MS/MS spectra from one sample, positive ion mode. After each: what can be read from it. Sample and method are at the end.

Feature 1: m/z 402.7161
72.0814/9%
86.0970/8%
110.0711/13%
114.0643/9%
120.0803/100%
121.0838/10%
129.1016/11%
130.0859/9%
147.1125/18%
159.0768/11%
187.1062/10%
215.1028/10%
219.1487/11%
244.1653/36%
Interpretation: Fragments with one fitting formula: 130.0859 C6H12NO2+, 120.0803 C8H10N+, 86.0970 C5H12N+, 72.0814 C4H10N+. Often a marker: 120.0803 (phenylalanine immonium); isomers are possible. Elutes at 2.8 min.

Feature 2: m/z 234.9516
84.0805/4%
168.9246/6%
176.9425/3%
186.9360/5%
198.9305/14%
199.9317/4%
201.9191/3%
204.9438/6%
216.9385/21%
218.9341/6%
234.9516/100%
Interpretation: Reads as inorganic or metal-containing ion. (p = 0.80). Elutes at 2.0 min.

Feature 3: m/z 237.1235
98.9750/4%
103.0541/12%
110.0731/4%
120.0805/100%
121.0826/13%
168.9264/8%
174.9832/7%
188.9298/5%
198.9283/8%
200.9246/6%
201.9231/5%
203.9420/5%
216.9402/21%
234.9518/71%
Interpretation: Ion C12H17N2O3+, likely [M+H]+ of C12H16N2O3; structure open. Likely class: Carboxylic acids and derivatives. A better scan would help confirm this. (p = 0.87). Elutes at 1.8 min.
Fragment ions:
- 120.0805: C8H10N+
- 103.0541: C8H7+

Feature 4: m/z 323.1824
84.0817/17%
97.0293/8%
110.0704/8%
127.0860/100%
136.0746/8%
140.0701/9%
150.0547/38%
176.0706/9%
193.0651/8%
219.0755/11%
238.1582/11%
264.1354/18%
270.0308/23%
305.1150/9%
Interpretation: Fragments with one fitting formula: 110.0704 C5H8N3+. Elutes at 0.7 min.

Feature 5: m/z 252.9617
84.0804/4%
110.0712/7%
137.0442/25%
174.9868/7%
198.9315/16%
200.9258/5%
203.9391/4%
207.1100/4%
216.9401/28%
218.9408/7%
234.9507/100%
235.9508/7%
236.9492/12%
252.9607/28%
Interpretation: Reads as inorganic or metal-containing ion. (p = 0.80). Elutes at 1.7 min.

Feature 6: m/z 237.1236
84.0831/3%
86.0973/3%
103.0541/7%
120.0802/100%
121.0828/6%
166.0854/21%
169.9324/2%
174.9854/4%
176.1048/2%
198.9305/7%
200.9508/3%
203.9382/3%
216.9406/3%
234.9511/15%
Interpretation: Ion C12H17N2O3+, likely [M+H]+ of C12H16N2O3; structure open. A better scan would help confirm this. (p = 0.85). Elutes at 2.3 min.
Fragment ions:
- 166.0854: C9H12NO2+ (loss of C3H5NO)
- 120.0802: C8H10N+
- 103.0541: C8H7+

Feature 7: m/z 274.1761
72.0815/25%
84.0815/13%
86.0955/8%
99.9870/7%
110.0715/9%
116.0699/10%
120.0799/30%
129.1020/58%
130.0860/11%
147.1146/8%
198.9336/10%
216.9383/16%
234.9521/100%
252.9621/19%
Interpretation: Fragments with one fitting formula: 130.0860 C6H12NO2+, 129.1020 C6H13N2O+, 120.0799 C8H10N+, 116.0699 C5H10NO2+, 86.0955 C5H12N+. Often a marker: 120.0799 (phenylalanine immonium); isomers are possible. Elutes at 2.5 min.

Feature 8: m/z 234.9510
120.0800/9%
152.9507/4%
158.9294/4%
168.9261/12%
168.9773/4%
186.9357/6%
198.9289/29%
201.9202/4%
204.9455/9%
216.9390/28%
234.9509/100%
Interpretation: Reads as inorganic or metal-containing ion. (p = 0.80). Elutes at 1.8 min.

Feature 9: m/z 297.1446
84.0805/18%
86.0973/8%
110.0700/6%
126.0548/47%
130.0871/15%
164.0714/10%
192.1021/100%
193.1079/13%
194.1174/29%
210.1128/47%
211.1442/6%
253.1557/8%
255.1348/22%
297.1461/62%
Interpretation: Mass differences fit C2H2O to 255.1348. Fragments with one fitting formula: 126.0548 C6H8NO2+, 110.0700 C5H8N3+, 84.0805 C5H10N+. Often a marker: 84.0805 (lysine or pipecolate immonium); isomers are possible. Elutes at 2.5 min.

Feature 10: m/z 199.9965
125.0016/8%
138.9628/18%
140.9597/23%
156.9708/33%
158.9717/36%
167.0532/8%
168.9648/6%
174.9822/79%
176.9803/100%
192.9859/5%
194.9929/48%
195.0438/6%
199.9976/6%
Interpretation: Reads as inorganic or metal-containing ion. (p = 0.80). Elutes at 2.1 min.

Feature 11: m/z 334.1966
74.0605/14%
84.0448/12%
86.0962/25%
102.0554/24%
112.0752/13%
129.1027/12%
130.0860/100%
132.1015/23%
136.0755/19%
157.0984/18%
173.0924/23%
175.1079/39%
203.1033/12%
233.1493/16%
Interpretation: Fragments with one fitting formula: 132.1015 C6H14NO2+, 130.0860 C6H12NO2+, 102.0554 C4H8NO2+, 86.0962 C5H12N+, 84.0448 C4H6NO+, 74.0605 C3H8NO+. Often a marker: 86.0962 (leucine or isoleucine immonium); isomers are possible. Elutes at 2.7 min.

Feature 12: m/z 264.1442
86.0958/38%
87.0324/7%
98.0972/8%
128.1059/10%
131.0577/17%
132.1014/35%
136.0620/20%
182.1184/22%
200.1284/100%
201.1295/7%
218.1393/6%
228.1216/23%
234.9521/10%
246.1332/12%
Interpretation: Ion formula C11H22NO6+; adduct and structure open. A better scan would help confirm this. Elutes at 0.6 min.

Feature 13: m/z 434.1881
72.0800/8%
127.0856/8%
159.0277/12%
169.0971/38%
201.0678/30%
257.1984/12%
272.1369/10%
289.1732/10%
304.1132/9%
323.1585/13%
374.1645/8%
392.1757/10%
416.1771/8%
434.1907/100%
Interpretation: Ranked ion formulas (unconfirmed): C19H29N3NaO7+ (92% of fragment height). Mass differences fit H2O to 416.1771, C6H10O5 to 272.1369. Fragments with one fitting formula: 72.0800 C4H10N+. Elutes at 0.7 min.

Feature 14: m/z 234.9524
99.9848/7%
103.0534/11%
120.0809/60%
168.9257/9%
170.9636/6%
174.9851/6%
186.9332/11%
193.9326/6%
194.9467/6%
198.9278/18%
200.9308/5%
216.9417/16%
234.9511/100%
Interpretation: Reads as inorganic or metal-containing ion. (p = 0.80). Elutes at 1.6 min.

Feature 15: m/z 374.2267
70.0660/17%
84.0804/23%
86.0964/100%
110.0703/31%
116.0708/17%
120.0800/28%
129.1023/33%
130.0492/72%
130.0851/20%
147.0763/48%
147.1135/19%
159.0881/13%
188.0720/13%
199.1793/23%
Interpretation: Tentatively Leu-Ile-Glu, CCC(C)C(NC(=O)C(N)CC(C)C)C(=O)NC(CCC(=O)O)C(=O)O or a related isomer (C17H31N3O6, [M+H]+). (p = 0.50). Elutes at 2.8 min.
Fragment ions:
- 199.1793: C11H23N2O+
- 147.0763: C5H11N2O3+
- 130.0851: C6H12NO2+
- 130.0492: C5H8NO3+
- 129.1023: C6H13N2O+
- 120.0800: C8H10N+
- 116.0708: C5H10NO2+
- 110.0703: C5H8N3+
- 86.0964: C5H12N+
- 84.0804: C5H10N+

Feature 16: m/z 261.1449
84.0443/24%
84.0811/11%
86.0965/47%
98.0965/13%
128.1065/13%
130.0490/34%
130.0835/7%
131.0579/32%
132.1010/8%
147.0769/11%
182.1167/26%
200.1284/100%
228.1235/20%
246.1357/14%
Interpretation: Best ion formula, uncertain: C11H21N2O5+. (p = 0.86). Elutes at 0.6 min.
Fragment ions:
- 182.1167: C10H16NO2+ (loss of CH5NO3)
- 132.1010: C6H14NO2+
- 130.0490: C5H8NO3+
- 128.1065: C7H14NO+
- 98.0965: C6H12N+
- 86.0965: C5H12N+
- 84.0811: C5H10N+
- 84.0443: C4H6NO+

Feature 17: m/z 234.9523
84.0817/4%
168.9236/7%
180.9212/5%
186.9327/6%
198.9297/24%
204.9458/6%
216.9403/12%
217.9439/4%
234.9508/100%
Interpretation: Reads as inorganic or metal-containing ion. (p = 0.80). Elutes at 2.0 min.

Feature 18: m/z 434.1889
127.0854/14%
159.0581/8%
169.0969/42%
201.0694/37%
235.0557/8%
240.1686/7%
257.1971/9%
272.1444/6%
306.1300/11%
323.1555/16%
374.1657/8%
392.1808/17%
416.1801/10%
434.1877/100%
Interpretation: Ion C17H32N5O4S2+, likely [M+H]+ of C17H31N5O4S2; structure open. Likely class: Carboxylic acids and derivatives. (p = 0.83). Elutes at 1.0 min.
Fragment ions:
- 434.1877: C17H32N5O4S2+ (precursor)
- 374.1657: C15H28N5O2S2+ (loss of C2H4O2)
- 323.1555: C12H27N4O2S2+
- 306.1300: C12H24N3O2S2+
- 240.1686: C12H22N3O2+
- 169.0969: C8H13N2O2+
- 159.0581: C6H11N2OS+
- 127.0854: C6H11N2O+

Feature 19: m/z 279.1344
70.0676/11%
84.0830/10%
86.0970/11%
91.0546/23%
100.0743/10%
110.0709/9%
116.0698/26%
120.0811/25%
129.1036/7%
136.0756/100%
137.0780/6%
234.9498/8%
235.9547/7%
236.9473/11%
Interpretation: Likely tyrosyl-proline, NC(Cc1ccc(O)cc1)C(=O)N1CCCC1C(=O)O or a close isomer (C14H18N2O4, [M+H]+). Likely class: Carboxylic acids and derivatives. A better scan would help confirm this. (p = 0.86). Elutes at 2.3 min.
Chance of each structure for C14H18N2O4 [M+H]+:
- 86% tyrosyl-proline, NC(Cc1ccc(O)cc1)C(=O)N1CCCC1C(=O)O
- 14% other
Fragment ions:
- 136.0756: C8H10NO+
- 120.0811: C8H10N+
- 116.0698: C5H10NO2+
- 100.0743: C5H10NO+
- 91.0546: C7H7+

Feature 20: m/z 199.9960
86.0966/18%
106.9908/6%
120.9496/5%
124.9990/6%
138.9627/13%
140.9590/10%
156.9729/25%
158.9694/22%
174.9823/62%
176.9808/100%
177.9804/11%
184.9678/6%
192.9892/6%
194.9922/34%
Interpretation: Reads as inorganic or metal-containing ion. (p = 0.80). Elutes at 1.1 min.

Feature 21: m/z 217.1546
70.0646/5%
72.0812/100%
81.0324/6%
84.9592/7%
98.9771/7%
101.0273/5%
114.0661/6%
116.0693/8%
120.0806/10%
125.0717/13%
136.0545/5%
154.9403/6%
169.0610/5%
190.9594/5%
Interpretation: Ion C10H21N2O3+, likely [M+H]+ of C10H20N2O3; structure open. A better scan would help confirm this. (p = 0.87). Elutes at 0.9 min.
Chance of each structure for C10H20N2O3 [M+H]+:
- 13% Valylvaline, CC(C)C(N)C(=O)NC(C(=O)O)C(C)C
- 87% other
Fragment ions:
- 120.0806: C8H10N+ (loss of C2H11NO3)
- 116.0693: C5H10NO2+
- 81.0324: C5H5O+
- 72.0812: C4H10N+
- 70.0646: C4H8N+

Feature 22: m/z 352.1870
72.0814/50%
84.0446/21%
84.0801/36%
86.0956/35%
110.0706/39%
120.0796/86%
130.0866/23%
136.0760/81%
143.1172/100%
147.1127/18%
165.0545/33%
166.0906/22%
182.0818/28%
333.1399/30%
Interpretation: Best ion formula, uncertain: C17H26N3O5+. (p = 0.69). Elutes at 2.8 min.
Chance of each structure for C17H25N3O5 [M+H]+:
- 15% Gly-Leu-Tyr, CC(C)CC(NC(=O)CN)C(=O)NC(Cc1ccc(O)cc1)C(=O)O
- 4% Val-Ala-Tyr, CC(NC(=O)C(N)C(C)C)C(=O)NC(Cc1ccc(O)cc1)C(=O)O
- 81% other
Fragment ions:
- 182.0818: C12H10N2+•
- 165.0545: C9H9O3+
- 147.1127: C6H15N2O2+
- 143.1172: C7H15N2O+
- 136.0760: C8H10NO+
- 120.0796: C8H10N+
- 110.0706: C5H8N3+
- 86.0956: C5H12N+
- 84.0801: C5H10N+
- 84.0446: C4H6NO+
- 72.0814: C4H10N+

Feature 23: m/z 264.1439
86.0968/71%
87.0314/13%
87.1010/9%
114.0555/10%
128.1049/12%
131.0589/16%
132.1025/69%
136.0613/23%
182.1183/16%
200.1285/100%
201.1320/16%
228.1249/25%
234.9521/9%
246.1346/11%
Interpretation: Ion formula C11H22NO6+; adduct and structure open. A better scan would help confirm this. Elutes at 0.5 min.

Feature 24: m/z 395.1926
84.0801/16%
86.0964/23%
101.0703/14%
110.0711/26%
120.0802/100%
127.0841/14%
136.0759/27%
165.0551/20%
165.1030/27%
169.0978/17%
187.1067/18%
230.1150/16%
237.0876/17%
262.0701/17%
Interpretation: Fragments with one fitting formula: 136.0759 C8H10NO+, 120.0802 C8H10N+, 101.0703 C4H9N2O+, 86.0964 C5H12N+, 84.0801 C5H10N+. Often a marker: 136.0759 (tyrosine immonium), 120.0802 (phenylalanine immonium), 86.0964 (leucine or isoleucine immonium); isomers are possible. Elutes at 2.7 min.

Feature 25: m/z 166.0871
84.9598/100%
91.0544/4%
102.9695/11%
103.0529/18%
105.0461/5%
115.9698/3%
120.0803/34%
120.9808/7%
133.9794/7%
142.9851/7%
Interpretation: Fragments with one fitting formula: 120.0803 C8H10N+. Often a marker: 120.0803 (phenylalanine immonium); isomers are possible. Elutes at 1.2 min.

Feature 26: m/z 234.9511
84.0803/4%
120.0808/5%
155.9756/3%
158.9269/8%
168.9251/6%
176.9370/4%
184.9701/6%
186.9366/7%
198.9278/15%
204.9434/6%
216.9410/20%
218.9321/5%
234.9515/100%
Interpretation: Reads as inorganic or metal-containing ion. (p = 0.80). Elutes at 1.9 min.

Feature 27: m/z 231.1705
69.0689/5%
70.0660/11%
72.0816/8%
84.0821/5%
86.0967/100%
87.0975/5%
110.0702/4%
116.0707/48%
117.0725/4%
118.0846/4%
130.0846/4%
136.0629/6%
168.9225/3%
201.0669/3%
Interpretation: Ion C11H23N2O3+, likely [M+H]+ of C11H22N2O3; structure open. A better scan would help confirm this. (p = 0.83). Elutes at 2.6 min.
Fragment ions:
- 116.0707: C5H10NO2+
- 86.0967: C5H12N+
- 69.0689: C5H9+

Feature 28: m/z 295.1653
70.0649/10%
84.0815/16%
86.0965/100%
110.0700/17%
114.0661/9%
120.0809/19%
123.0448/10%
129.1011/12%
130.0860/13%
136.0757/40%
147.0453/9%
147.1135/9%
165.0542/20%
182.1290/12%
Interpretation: Tentatively H-Leu-Tyr-OH, CC(C)CC(N)C(=O)NC(Cc1ccc(O)cc1)C(=O)O or a related isomer (C15H22N2O4, [M+H]+). Likely class: Carboxylic acids and derivatives. (p = 0.53). Elutes at 2.7 min.
Chance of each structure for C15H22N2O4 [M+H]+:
- 53% H-Leu-Tyr-OH, CC(C)CC(N)C(=O)NC(Cc1ccc(O)cc1)C(=O)O
- 9% Ile-Tyr, CCC(C)C(N)C(=O)NC(Cc1ccc(O)cc1)C(=O)O
- 38% other
Fragment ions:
- 165.0542: C9H9O3+
- 136.0757: C8H10NO+
- 130.0860: C6H12NO2+
- 129.1011: C6H13N2O+
- 120.0809: C8H10N+
- 86.0965: C5H12N+
- 70.0649: C4H8N+

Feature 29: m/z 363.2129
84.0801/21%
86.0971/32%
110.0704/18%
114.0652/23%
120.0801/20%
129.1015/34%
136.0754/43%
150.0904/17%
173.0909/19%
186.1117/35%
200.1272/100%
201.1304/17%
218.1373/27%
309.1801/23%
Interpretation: Mass differences fit 3 H2O to 309.1801. Fragments with one fitting formula: 173.0909 C7H13N2O3+, 136.0754 C8H10NO+, 120.0801 C8H10N+, 114.0652 C4H8N3O+, 110.0704 C5H8N3+, 84.0801 C5H10N+. Often a marker: 136.0754 (tyrosine immonium), 120.0801 (phenylalanine immonium), 110.0704 (histidine immonium); isomers are possible. Elutes at 2.8 min.

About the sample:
Organism or sample type: Mus musculus
Acquired on: maXis
Preparation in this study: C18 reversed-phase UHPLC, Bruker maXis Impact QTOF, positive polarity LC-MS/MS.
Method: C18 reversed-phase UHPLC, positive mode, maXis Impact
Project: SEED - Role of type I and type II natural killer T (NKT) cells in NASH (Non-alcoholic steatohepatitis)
